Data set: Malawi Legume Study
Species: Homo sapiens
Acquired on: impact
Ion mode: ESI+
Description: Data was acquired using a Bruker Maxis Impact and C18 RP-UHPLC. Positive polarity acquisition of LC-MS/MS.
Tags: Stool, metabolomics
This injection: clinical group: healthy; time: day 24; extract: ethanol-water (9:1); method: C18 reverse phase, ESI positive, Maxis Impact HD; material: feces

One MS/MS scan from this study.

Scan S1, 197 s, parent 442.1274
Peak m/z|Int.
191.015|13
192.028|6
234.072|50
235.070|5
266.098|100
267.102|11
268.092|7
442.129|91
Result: Formula candidates: C18H24N3O8S+ (score 0.15, explains 80%). Precursor loses C6H8O6 to 266.098.
